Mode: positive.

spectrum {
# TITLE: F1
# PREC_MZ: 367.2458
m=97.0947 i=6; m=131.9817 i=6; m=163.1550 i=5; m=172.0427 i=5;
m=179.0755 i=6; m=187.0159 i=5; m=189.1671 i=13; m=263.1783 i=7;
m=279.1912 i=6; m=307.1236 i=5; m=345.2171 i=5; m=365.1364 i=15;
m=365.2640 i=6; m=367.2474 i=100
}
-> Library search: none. No formula scored well. Small ions: 163.1550 C6H19N4O+. Eluted at 6.9 min.

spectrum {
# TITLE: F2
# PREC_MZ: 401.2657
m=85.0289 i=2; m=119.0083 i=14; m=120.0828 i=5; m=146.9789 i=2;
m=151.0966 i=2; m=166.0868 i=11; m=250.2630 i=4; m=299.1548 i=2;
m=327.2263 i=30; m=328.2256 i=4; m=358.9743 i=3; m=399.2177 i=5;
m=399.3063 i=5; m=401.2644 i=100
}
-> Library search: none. Candidate ion formulas, none certain: C20H37N2O6+, score 0.18. Small ions: 85.0289 C4H5O2+. Eluted at 7.4 min.

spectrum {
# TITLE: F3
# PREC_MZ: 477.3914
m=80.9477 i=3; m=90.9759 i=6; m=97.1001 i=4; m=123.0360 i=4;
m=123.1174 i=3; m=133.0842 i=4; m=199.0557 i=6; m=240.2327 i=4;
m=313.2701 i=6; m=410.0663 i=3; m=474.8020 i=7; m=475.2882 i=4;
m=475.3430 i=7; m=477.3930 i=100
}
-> Ion formula C28H54NaO4+; adduct and structure open. Another ion of the same compound would help confirm this. Eluted at 9.0 min.

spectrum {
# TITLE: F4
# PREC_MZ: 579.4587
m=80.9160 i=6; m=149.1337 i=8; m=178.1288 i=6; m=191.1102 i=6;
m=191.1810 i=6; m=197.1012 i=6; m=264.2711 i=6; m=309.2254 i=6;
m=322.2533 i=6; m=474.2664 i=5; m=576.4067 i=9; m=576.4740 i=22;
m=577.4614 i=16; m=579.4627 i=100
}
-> Ion formula probably C33H64NaO6+. Another ion of the same compound would help confirm this. Eluted at 8.7 min.

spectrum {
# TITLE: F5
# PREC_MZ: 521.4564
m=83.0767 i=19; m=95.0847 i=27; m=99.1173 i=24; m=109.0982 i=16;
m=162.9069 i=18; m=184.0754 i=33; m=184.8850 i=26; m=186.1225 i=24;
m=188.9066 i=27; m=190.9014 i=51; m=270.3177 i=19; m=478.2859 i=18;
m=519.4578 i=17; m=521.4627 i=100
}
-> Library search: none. No formula scored well. Small ions: 99.1173 C7H15+, 95.0847 C7H11+. Eluted at 8.7 min.

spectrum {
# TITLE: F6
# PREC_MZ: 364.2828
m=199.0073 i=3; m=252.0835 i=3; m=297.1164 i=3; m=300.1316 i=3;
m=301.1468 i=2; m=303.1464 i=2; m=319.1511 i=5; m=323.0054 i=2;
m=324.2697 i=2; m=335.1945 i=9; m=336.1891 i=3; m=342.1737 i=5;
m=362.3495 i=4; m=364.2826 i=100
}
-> Ion formula C20H39NNaO3+; adduct and structure open. Another ion of the same compound would help confirm this. Eluted at 6.9 min.

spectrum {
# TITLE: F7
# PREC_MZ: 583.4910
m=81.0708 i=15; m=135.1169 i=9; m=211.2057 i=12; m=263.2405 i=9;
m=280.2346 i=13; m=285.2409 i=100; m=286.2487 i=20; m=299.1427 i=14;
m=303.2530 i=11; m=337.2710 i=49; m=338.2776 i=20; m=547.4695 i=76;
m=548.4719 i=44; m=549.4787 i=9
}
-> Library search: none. No formula scored well. Losses from the precursor: 2 H2O to 547.4695. Small ions: 135.1169 C10H15+, 81.0708 C6H9+. Eluted at 8.9 min.

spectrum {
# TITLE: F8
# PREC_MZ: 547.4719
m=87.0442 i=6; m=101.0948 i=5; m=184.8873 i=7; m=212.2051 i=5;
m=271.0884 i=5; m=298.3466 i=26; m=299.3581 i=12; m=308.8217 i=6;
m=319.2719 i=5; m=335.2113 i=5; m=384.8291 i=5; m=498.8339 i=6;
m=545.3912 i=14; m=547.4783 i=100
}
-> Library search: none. No formula scored well. Small ions: 87.0442 C4H7O2+. Eluted at 8.9 min.

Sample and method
Species: Homo sapiens
Instrument: impact
Sample: method: C18 reverse phase, ESI positive, Maxis Impact HD; material: feces; extract: ethanol-water (9:1); clinical group: healthy; time: day 24
Dataset: Malawi Legume Study
